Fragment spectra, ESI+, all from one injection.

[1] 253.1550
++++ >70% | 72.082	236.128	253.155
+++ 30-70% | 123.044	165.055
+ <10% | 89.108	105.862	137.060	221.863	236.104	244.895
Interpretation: Likely N-(4-aminobutyl)-3-(3,4-dihydroxyphenyl)propanimidic acid, NCCCCNC(=O)CCc1ccc(O)c(O)c1 (C13H20N2O3, [M+H]+). Class: Phenols. Estimated probability 0.77. RT 0.5 min.
Ranked candidates for C13H20N2O3 [M+H]+: N-(4-aminobutyl)-3-(3,4-dihydroxyphenyl)propanimidic acid, NCCCCNC(=O)CCc1ccc(O)c(O)c1 0.77 | other 0.23
Fragment ions: 72.082 = C4H10N+ from *CCCCN | 89.108 = C4H13N2+ from *NCCCCN | 123.044 = C7H7O2+ from *Cc1ccc(O)c(O)c1 | 165.055 = C9H9O3+ from *C(=O)CCc1ccc(O)c(O)c1 | 236.128 = C13H18NO3+ | 253.155 = C13H21N2O3+ precursor

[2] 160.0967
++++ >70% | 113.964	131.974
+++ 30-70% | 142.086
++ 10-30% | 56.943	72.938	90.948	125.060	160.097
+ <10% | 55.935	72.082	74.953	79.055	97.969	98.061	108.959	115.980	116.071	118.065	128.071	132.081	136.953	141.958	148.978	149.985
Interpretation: Best ion formula, uncertain: C7H14NO3+. Much of the strong signal is not assigned to this ion. RT 0.5 min.

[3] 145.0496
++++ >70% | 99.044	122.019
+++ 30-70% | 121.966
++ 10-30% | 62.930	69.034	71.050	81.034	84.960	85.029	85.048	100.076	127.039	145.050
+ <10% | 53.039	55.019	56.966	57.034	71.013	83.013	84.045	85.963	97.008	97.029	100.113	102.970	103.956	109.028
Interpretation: Ion formula C6H9O4+; adduct and structure open. This scan alone may not settle the call. Estimated probability 0.97. RT 0.6 min.
Fragment ions: 53.039 = C4H5+ | 55.019 = C3H3O+ | 57.034 = C3H5O+ | 69.034 = C4H5O+ | 71.050 = C4H7O+ | 81.034 = C5H5O+ | 83.013 = C4H3O2+ | 85.029 = C4H5O2+ | 97.029 = C5H5O2+ | 99.044 = C5H7O2+ | 127.039 = C6H7O3+ | 145.050 = C6H9O4+ precursor

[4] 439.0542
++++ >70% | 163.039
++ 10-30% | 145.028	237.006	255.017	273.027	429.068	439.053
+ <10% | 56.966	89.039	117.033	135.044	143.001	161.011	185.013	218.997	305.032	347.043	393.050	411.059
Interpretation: Likely calcium adduct ion: CaC17H19O11+. Estimated probability 0.75. RT 0.7 min.

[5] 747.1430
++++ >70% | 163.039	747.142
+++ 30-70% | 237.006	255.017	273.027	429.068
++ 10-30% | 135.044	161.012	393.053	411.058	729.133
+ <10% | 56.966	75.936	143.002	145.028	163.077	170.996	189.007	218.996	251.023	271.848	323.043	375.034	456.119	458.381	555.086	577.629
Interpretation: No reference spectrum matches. Tentative formulas, best first: C22H39N2O22S2+ (94% of fragment height). Neutral losses: H2O to 729.133. RT 0.7 min.

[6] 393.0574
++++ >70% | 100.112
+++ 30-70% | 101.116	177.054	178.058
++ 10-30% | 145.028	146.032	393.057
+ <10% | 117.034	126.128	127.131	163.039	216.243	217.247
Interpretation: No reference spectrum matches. Tentative formulas, best first: C17H17N2O5S2+ (74% of fragment height). By mass alone: 126.128 C8H16N+, 100.112 C6H14N+. RT 0.7 min.

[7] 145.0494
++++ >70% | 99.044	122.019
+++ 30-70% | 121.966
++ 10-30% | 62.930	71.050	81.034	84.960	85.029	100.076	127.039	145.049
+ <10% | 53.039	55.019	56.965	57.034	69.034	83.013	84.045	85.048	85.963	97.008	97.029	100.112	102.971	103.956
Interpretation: Best ion formula, uncertain: C6H9O4+. Much of the strong signal is not assigned to this ion. RT 0.8 min.

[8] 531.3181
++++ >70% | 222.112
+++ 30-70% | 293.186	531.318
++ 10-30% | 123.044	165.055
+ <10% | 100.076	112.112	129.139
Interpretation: Likely Kukoamine A, O=C(CCc1ccc(O)c(O)c1)NCCCNCCCCNCCCNC(=O)CCc1ccc(O)c(O)c1 (C28H42N4O6, [M+H]+). Class: Phenols. Estimated probability 0.82. RT 1.2 min.
Ranked candidates for C28H42N4O6 [M+H]+: Kukoamine A, O=C(CCc1ccc(O)c(O)c1)NCCCNCCCCNCCCNC(=O)CCc1ccc(O)c(O)c1 0.82 | Kukoamine B, NCCCN(CCCCNCCCNC(=O)CCc1ccc(O)c(O)c1)C(=O)CCc1ccc(O)c(O)c1 0.14 | other 0.04
Fragment ions: 100.076 = C5H10NO+ | 112.112 = C7H14N+ | 123.044 = C7H7O2+ from *Cc1ccc(O)c(O)c1 | 165.055 = C9H9O3+ from *C(=O)CCc1ccc(O)c(O)c1 | 222.112 = C12H16NO3+ from *CCCNC(=O)CCc1ccc(O)c(O)c1 | 293.186 = C16H25N2O3+ from *CCCCNCCCNC(=O)CCc1ccc(O)c(O)c1 | 531.318 = C28H43N4O6+ precursor

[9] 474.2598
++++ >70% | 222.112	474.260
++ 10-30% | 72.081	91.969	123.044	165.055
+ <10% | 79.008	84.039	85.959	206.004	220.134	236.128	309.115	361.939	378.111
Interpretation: Likely Di-dihydrocaffeoyl spermidine, O=C(CCc1ccc(O)c(O)c1)NCCCCNCCCNC(=O)CCc1ccc(O)c(O)c1 (C25H35N3O6, [M+H]+). Class: Phenols. Estimated probability 0.80. RT 1.2 min.
Ranked candidates for C25H35N3O6 [M+H]+: Di-dihydrocaffeoyl spermidine, O=C(CCc1ccc(O)c(O)c1)NCCCCNCCCNC(=O)CCc1ccc(O)c(O)c1 0.80 | NCCCCN(CCCNC(=O)CCc1ccc(O)c(O)c1)C(=O)CCc1ccc(O)c(O)c1 0.06 | NCCCNCCCCN(C(=O)CCc1ccc(O)c(O)c1)C(=O)CCc1ccc(O)c(O)c1 0.03 | NCCCN(CCCCNC(=O)CCc1ccc(O)c(O)c1)C(=O)CCc1ccc(O)c(O)c1 0.03 | other 0.08
Fragment ions: 72.081 = C4H10N+ | 123.044 = C7H7O2+ from *Cc1ccc(O)c(O)c1 | 165.055 = C9H9O3+ from *C(=O)CCc1ccc(O)c(O)c1 | 220.134 = C13H18NO2+ | 222.112 = C12H16NO3+ from *CCCNC(=O)CCc1ccc(O)c(O)c1 | 236.128 = C13H18NO3+ from *CCCCNC(=O)CCc1ccc(O)c(O)c1 | 474.260 = C25H36N3O6+ precursor

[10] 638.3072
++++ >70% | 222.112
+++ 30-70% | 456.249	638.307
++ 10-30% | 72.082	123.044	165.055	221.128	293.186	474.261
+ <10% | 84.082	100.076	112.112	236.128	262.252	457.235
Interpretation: [M+H]+ of C34H43N3O9; best candidate, uncertain: O=C(CCc1ccc(O)c(O)c1)NCCCCN(CCCNC(=O)CCc1ccc(O)c(O)c1)C(=O)CCc1ccc(O)c(O)c1. Class: Phenols. Estimated probability 0.56. RT 1.7 min.
Ranked candidates for C34H43N3O9 [M+H]+: O=C(CCc1ccc(O)c(O)c1)NCCCCN(CCCNC(=O)CCc1ccc(O)c(O)c1)C(=O)CCc1ccc(O)c(O)c1 0.56 | O=C(CCc1ccc(O)c(O)c1)NCCCNCCCCN(C(=O)CCc1ccc(O)c(O)c1)C(=O)CCc1ccc(O)c(O)c1 (in silico) 0.03 | other 0.41
Fragment ions: 72.082 = C4H10N+ | 112.112 = C7H14N+ | 123.044 = C7H7O2+ | 165.055 = C9H9O3+ | 221.128 = C12H17N2O2+ | 222.112 = C12H16NO3+ | 236.128 = C13H18NO3+ | 293.186 = C16H25N2O3+ | 456.249 = C25H34N3O5+ | 457.235 = C25H33N2O6+ | 474.261 = C25H36N3O6+ | 638.307 = C34H44N3O9+ precursor

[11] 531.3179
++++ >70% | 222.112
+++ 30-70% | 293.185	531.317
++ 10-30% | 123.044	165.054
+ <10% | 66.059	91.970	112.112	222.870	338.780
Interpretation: Likely Kukoamine A, O=C(CCc1ccc(O)c(O)c1)NCCCNCCCCNCCCNC(=O)CCc1ccc(O)c(O)c1 (C28H42N4O6, [M+H]+). Class: Phenols. Estimated probability 0.82. RT 1.8 min.
Ranked candidates for C28H42N4O6 [M+H]+: Kukoamine A, O=C(CCc1ccc(O)c(O)c1)NCCCNCCCCNCCCNC(=O)CCc1ccc(O)c(O)c1 0.82 | Kukoamine B, NCCCN(CCCCNCCCNC(=O)CCc1ccc(O)c(O)c1)C(=O)CCc1ccc(O)c(O)c1 0.14 | other 0.04
Fragment ions: 112.112 = C7H14N+ | 123.044 = C7H7O2+ from *Cc1ccc(O)c(O)c1 | 165.054 = C9H9O3+ from *C(=O)CCc1ccc(O)c(O)c1 | 222.112 = C12H16NO3+ from *CCCNC(=O)CCc1ccc(O)c(O)c1 | 293.185 = C16H25N2O3+ from *CCCCNCCCNC(=O)CCc1ccc(O)c(O)c1 | 531.317 = C28H43N4O6+ precursor

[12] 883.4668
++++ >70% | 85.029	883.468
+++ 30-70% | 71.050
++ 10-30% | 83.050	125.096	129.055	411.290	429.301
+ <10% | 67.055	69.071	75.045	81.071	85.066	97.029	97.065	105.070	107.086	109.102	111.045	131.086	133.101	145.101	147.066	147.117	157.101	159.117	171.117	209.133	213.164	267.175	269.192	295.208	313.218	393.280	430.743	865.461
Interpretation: Ion formula C45H71O17+; adduct and structure open. This scan alone may not settle the call. Estimated probability 0.91. RT 1.8 min.
Ranked candidates for C45H70O17 [M+H]+: CC1CCC2(OC1)OC1CC3C4C(=O)C=C5CC(OC6OC(CO)C(OC7OC(C)C(O)C(O)C7O)C(O)C6OC6OC(C)C(O)C(O)C6O)CCC5(C)C4CCC3(C)C1C2C 0.16 | CC1CCC2(OC1)OC1CC3C4CC=C5CC(OC6OC(CO)C(OC7OC(C)C(O)C(O)C7O)C(O)C6OC6OC(C)C(O)C(O)C6O)CCC5(C)C4CC(=O)C3(C)C1C2C 0.15 | CC(C(=O)CCC(C)CO)=C1C(=O)CC2C3CCC4=CC(OC5OC(CO)C(O)C(OC6OC(C)C(O)C(O)C6O)C5OC5OC(C)C(O)C(O)C5O)CCC4(C)C3CCC12C 0.03 | other 0.66
Fragment ions: 71.050 = C4H7O+ | 75.045 = C3H7O2+ | 81.071 = C6H9+ | 83.050 = C5H7O+ | 85.029 = C4H5O2+ | 85.066 = C5H9O+ | 105.070 = C8H9+ | 107.086 = C8H11+ | 109.102 = C8H13+ | 111.045 = C6H7O2+ | 125.096 = C8H13O+ | 129.055 = C6H9O3+ | 131.086 = C10H11+ | 147.066 = C6H11O4+ | 157.101 = C12H13+ | 159.117 = C12H15+ | 267.175 = C19H23O+ | 295.208 = C21H27O+ | 313.218 = C21H29O2+ | 393.280 = C27H37O2+ | 411.290 = C27H39O3+ | 429.301 = C27H41O4+ | 865.461 = C45H69O16+ | 883.468 = C45H71O17+ precursor

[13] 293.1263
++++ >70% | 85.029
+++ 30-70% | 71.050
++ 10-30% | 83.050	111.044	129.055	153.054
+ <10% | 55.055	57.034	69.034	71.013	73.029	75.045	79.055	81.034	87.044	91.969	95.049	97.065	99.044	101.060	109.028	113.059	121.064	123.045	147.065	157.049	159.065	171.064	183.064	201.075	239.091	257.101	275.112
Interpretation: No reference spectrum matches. Tentative formulas, best first: C13H17N4O4+ (93% of fragment height). By mass alone: 85.029 C4H5O2+, 83.050 C5H7O+, 75.045 C3H7O2+, 73.029 C3H5O2+, 71.050 C4H7O+, 69.034 C4H5O+, 57.034 C3H5O+. RT 1.9 min.

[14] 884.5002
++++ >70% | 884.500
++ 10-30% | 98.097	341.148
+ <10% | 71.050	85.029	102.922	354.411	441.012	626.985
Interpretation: Best ion formula, uncertain: C45H74NO16+. Class: Steroids and steroid derivatives. Estimated probability 0.71. RT 1.9 min.
Ranked candidates for C45H73NO16 [M+H]+: CC1CCC2(OC3CC4C5CC=C6CCCCC6(C)C5CCC4(C)C3C2C)N(OC2OC(CO)C(O)C(OC3OC(CO)C(O)C(O)C3OC3OC(C)C(O)C(O)C3O)C2O)C1 0.10 | CC1CCC2C(C)C3C(CC4C5CC=C6CC(OC7OC(CO)C(O)C(OC8OC(CO)C(O)C(O)C8O)C7OC7OC(CO)C(O)C(O)C7O)CCC6(C)C5CCC43C)N2C1 0.05 | CC1CCC2(NC1)OC1CC3C4CC=C5CC(OC6OC(CO)C(OC7OC(CO)C(O)C(O)C7OC7OC(C)C(O)C(O)C7O)C(O)C6O)CCC5(C)C4CCC3(C)C1C2C 0.03 | other 0.82
Fragment ions: 71.050 = C4H7O+ | 85.029 = C4H5O2+ | 98.097 = C6H12N+ | 341.148 = C16H23NO7+• | 354.411 = C24H52N+ | 884.500 = C45H74NO16+ precursor

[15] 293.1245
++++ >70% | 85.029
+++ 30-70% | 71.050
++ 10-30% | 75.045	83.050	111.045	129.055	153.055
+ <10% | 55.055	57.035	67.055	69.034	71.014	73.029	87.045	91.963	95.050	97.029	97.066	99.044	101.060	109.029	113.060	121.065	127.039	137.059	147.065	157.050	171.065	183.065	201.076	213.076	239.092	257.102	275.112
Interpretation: Best ion formula, uncertain: C12H21O8+. This scan alone may not settle the call. Estimated probability 0.79. RT 2.3 min.
Ranked candidates for C12H22O9 [M+H-H2O]+: alpha-Rha-(1->2)-Rha, CC1OC(OC2C(O)OC(C)C(O)C2O)C(O)C(O)C1O 0.16 | CC1OC(OC2C(C)OC(O)C(O)C2O)C(O)C(O)C1O 0.03 | other 0.81
Fragment ions: 57.035 = C3H5O+ | 69.034 = C4H5O+ | 71.050 = C4H7O+ | 75.045 = C3H7O2+ | 83.050 = C5H7O+ | 85.029 = C4H5O2+ | 95.050 = C6H7O+ | 99.044 = C5H7O2+ | 101.060 = C5H9O2+ | 111.045 = C6H7O2+ | 113.060 = C6H9O2+ | 129.055 = C6H9O3+ | 147.065 = C6H11O4+ | 153.055 = C8H9O3+ | 171.065 = C8H11O4+ | 239.092 = C12H15O5+ | 257.102 = C12H17O6+ | 275.112 = C12H19O7+

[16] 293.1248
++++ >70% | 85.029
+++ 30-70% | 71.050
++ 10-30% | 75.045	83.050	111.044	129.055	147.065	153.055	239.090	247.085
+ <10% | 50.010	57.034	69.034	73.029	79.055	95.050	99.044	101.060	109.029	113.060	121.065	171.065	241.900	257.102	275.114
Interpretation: Best ion formula, uncertain: C12H21O8+. This scan alone may not settle the call. Estimated probability 0.60. RT 2.4 min.
Ranked candidates for C12H22O9 [M+H-H2O]+: alpha-Rha-(1->2)-Rha, CC1OC(OC2C(O)OC(C)C(O)C2O)C(O)C(O)C1O 0.12 | other 0.88
Fragment ions: 57.034 = C3H5O+ | 69.034 = C4H5O+ | 71.050 = C4H7O+ | 75.045 = C3H7O2+ | 83.050 = C5H7O+ | 85.029 = C4H5O2+ | 95.050 = C6H7O+ | 99.044 = C5H7O2+ | 101.060 = C5H9O2+ | 111.044 = C6H7O2+ | 113.060 = C6H9O2+ | 129.055 = C6H9O3+ | 147.065 = C6H11O4+ | 153.055 = C8H9O3+ | 171.065 = C8H11O4+ | 239.090 = C12H15O5+ | 257.102 = C12H17O6+ | 275.114 = C12H19O7+

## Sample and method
Organism: Solanum tuberosum
Acquired on: Orbitrap
Material: tuber skin (periderm)
Extract: methanol with 1% acetic acid
Keywords: Solanum tuberosum, Colletotrichum coccodes, plant-pathogen interaction
